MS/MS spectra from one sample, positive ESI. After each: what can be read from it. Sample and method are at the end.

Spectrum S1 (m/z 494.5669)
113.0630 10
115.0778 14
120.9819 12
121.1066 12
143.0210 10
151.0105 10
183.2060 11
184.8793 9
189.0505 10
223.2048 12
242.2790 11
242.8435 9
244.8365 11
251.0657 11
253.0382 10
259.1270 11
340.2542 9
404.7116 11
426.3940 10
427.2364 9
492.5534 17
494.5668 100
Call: Tentative composition C34H72N+. RT 9.4 min.

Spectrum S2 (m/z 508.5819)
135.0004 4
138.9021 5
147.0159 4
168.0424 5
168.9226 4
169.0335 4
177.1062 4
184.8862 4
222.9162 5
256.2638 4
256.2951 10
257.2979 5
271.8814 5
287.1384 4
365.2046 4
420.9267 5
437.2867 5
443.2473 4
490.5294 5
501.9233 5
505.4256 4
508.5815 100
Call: Tentative composition C35H74N+. This scan alone may not settle the call. RT 9.5 min.

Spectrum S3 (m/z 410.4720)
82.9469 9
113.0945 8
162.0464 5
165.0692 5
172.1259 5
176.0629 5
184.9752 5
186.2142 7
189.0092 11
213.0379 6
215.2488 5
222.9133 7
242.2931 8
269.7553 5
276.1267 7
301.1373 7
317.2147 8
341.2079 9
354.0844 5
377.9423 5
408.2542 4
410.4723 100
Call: Tentative composition C28H60N+. This scan alone may not settle the call. RT 9.6 min.

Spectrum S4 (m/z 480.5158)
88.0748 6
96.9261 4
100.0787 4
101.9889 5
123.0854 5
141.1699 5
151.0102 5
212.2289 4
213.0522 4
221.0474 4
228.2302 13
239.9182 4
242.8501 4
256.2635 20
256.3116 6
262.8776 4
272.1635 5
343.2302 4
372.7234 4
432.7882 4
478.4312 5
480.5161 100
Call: Tentative composition C32H66NO+. This scan alone may not settle the call. RT 9.9 min.

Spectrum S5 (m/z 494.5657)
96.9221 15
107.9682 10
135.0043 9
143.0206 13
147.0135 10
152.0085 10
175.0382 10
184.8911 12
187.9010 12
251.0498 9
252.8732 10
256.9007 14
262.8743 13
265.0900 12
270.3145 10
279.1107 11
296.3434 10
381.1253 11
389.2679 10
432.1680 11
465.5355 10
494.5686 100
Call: Tentative composition C34H72N+. RT 10.0 min.

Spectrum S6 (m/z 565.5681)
74.1076 9
90.9722 11
123.0392 9
159.9680 8
184.8820 9
212.2466 11
222.8690 11
252.8719 8
254.8309 8
256.2610 8
281.2933 12 C18H37N2+
282.1115 8
282.2785 98 C18H36NO+
283.2823 18
299.3025 23
309.3260 17 C20H41N2+
310.3119 100 C20H40NO+
311.3116 29
312.3136 16
327.3410 48
328.3313 12
344.7718 10
Call: Tentative composition C36H73N2O2+. RT 10.3 min.
Chance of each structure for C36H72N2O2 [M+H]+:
N-[2-(hexadecanoylamino)ethyl]octadecanamide, CCCCCCCCCCCCCCCCCC(=O)NCCNC(=O)CCCCCCCCCCCCCCC: 20%
N-[4-(hexadecanoylamino)butyl]hexadecanamide, CCCCCCCCCCCCCCCC(=O)NCCCCNC(=O)CCCCCCCCCCCCCCC: 14%
not listed: 66%

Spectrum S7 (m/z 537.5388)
129.1105 4
154.9622 3
163.9964 3
177.0701 3
184.8875 5
187.0120 3
189.0221 3
190.0171 3
206.1976 3
242.8380 5
244.8465 3
281.2960 12 C18H37N2+
282.2800 100 C18H36NO+
283.2817 18
284.2827 5
299.3068 17 C18H39N2O+
300.3063 7
310.1743 3
310.3102 5 C20H40NO+
425.1158 3
493.5548 6
537.5329 3 C34H69N2O2+ precursor
Call: Tentatively N-[2-(hexadecanoylamino)ethyl]hexadecanamide, CCCCCCCCCCCCCCCC(=O)NCCNC(=O)CCCCCCCCCCCCCCC or a related isomer (C34H68N2O2, [M+H]+). Class: Fatty Acyls. RT 10.4 min.
Chance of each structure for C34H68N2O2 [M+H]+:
N-[2-(hexadecanoylamino)ethyl]hexadecanamide, CCCCCCCCCCCCCCCC(=O)NCCNC(=O)CCCCCCCCCCCCCCC: 62%
not listed: 38%

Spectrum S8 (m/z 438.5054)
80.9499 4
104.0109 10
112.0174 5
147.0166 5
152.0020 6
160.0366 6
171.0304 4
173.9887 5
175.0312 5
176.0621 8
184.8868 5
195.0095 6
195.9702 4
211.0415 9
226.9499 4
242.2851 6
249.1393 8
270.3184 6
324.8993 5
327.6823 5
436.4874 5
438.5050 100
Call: Tentative composition C30H64N+. This scan alone may not settle the call. RT 10.6 min.

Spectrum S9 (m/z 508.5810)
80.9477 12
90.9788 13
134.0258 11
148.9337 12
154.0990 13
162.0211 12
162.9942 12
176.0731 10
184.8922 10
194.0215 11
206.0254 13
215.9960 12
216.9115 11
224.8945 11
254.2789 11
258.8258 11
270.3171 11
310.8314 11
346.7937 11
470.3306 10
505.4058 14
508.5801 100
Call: Tentative composition C35H74N+. Some main peaks are unassigned, so the spectrum may be mixed. RT 10.7 min.

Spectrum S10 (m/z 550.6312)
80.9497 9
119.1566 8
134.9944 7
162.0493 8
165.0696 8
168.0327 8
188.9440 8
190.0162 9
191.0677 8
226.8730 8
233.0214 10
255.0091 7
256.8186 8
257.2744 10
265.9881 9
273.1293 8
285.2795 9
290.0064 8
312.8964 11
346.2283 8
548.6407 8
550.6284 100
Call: Tentative composition C38H80N+. This scan alone may not settle the call. RT 10.7 min.

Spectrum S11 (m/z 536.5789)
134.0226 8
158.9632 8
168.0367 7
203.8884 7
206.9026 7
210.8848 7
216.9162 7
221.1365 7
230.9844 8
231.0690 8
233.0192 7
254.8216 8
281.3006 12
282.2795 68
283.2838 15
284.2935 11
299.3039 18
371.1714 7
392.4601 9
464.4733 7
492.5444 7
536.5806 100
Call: Tentative composition C36H74NO+. This scan alone may not settle the call. RT 10.9 min.

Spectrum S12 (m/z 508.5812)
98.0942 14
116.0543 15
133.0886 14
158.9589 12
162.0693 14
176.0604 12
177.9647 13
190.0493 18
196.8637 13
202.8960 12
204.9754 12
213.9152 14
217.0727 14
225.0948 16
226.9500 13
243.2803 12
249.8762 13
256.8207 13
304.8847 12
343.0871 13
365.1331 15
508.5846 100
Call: Tentative composition C35H74N+. This scan alone may not settle the call. Some main peaks are unassigned, so the spectrum may be mixed. RT 11.0 min.

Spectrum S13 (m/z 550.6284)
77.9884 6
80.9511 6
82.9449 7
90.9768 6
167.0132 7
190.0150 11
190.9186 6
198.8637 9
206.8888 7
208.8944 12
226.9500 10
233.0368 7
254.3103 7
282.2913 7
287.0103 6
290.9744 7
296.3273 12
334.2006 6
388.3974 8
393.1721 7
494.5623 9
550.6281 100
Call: Tentative composition C38H80N+. RT 11.4 min.

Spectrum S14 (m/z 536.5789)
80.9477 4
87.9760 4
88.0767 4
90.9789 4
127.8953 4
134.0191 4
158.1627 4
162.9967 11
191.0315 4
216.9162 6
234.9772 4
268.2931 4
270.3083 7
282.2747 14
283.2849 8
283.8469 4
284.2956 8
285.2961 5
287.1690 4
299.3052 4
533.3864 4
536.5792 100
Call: Tentative composition C36H74NO+. This scan alone may not settle the call. RT 11.5 min.

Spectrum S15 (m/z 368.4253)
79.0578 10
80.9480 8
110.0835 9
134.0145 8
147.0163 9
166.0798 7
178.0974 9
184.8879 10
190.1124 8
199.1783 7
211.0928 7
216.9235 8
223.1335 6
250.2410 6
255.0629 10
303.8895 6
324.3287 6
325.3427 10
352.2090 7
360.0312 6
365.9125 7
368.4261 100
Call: Tentative composition C25H54N+. RT 11.7 min.

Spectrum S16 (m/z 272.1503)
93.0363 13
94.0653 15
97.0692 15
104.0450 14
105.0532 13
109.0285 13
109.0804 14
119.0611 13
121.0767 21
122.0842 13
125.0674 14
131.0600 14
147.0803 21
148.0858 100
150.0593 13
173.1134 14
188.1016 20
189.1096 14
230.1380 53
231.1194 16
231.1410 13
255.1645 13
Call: By mass alone: 131.0600 C8H7N2+, 94.0653 C6H8N+. RT 12.0 min.

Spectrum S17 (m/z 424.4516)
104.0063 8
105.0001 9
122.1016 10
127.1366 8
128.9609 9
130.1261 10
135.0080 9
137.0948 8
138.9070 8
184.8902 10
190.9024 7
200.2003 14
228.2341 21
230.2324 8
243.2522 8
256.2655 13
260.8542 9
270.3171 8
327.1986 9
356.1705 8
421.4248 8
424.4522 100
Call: Tentative composition C28H58NO+. RT 12.2 min.

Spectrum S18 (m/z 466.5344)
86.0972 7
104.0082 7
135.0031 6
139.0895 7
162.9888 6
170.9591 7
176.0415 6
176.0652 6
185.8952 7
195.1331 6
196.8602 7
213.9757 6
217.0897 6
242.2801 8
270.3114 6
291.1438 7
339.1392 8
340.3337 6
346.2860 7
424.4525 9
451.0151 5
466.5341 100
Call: Tentative composition C32H68N+. RT 12.3 min.

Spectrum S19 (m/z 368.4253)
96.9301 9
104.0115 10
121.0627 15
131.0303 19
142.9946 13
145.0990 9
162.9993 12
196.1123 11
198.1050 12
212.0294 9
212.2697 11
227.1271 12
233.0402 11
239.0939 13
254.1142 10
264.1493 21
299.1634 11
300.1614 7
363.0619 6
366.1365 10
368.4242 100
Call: Tentative composition C25H54N+. This scan alone may not settle the call. Some main peaks are unassigned, so the spectrum may be mixed. RT 12.3 min.

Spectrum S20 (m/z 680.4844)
80.9516 8
135.0016 6
216.9222 8
218.9153 6
233.0228 7
284.9030 7
288.9492 7
342.8702 12
439.2074 17
495.2701 63
496.2700 21 C30H41O4P+•
497.2799 10 C30H42O4P+ (loss of C12H25N)
551.3312 88 C34H48O4P+ (loss of C8H19N)
552.3320 41
553.3299 13 C33H48NO4P+•
607.3918 100 C38H56O4P+ (loss of C4H11N)
608.3985 41 C38H57O4P+•
608.5031 9
609.3965 8
663.4568 68 C42H64O4P+ (loss of NH3)
664.4571 40 C42H65O4P+•
666.8652 7
Call: Tentatively Tris(2,4-di-tert-butylphenyl)phosphate, CC(C)(C)c1ccc(OP(=O)(Oc2ccc(C(C)(C)C)cc2C(C)(C)C)Oc2ccc(C(C)(C)C)cc2C(C)(C)C)c(C(C)(C)C)c1 (C42H63O4P, [M+NH4]+). This scan alone may not settle the call. RT 12.4 min.
Chance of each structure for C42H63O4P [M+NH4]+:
Tris(2,4-di-tert-butylphenyl)phosphate, CC(C)(C)c1ccc(OP(=O)(Oc2ccc(C(C)(C)C)cc2C(C)(C)C)Oc2ccc(C(C)(C)C)cc2C(C)(C)C)c(C(C)(C)C)c1: 60%
not listed: 40%

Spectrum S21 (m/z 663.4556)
136.0588 3
216.9185 5
226.9495 4
233.0331 4
251.0520 3
327.0809 3
383.1414 3
384.1528 4
439.2040 32 C26H32O4P+
440.2066 5
495.2668 100 C30H40O4P+ (loss of C12H24)
496.2700 25
497.2821 5 C30H42O4P+ (loss of C12H22)
551.3312 65 C34H48O4P+ (loss of C8H16)
551.4128 3
552.3301 37
553.3370 6
581.0571 3
607.3937 35 C38H56O4P+ (loss of C4H8)
608.3983 12
610.3807 3
663.4525 9 C42H64O4P+ precursor
Call: Likely Tris(2,4-di-tert-butylphenyl)phosphate, CC(C)(C)c1ccc(OP(=O)(Oc2ccc(C(C)(C)C)cc2C(C)(C)C)Oc2ccc(C(C)(C)C)cc2C(C)(C)C)c(C(C)(C)C)c1 (C42H63O4P, [M+H]+). RT 12.5 min.
Chance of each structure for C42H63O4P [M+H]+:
Tris(2,4-di-tert-butylphenyl)phosphate, CC(C)(C)c1ccc(OP(=O)(Oc2ccc(C(C)(C)C)cc2C(C)(C)C)Oc2ccc(C(C)(C)C)cc2C(C)(C)C)c(C(C)(C)C)c1: 81%
not listed: 19%

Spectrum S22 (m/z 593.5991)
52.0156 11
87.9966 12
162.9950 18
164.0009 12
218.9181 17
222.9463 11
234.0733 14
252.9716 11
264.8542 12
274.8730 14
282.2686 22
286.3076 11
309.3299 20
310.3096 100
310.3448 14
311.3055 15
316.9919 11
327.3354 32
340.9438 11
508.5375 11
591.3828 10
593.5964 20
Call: Tentative composition C38H77N2O2+. Some main peaks are unassigned, so the spectrum may be mixed. RT 12.8 min.

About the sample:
MS platform: maXis
Study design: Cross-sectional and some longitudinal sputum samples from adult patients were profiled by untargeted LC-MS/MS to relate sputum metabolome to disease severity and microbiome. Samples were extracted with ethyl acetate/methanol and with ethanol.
Run details: method: C18 reversed-phase, positive ESI, maXis qTOF; run type: blank
Study: Cross Sectional CF Sputum Samples
MassIVE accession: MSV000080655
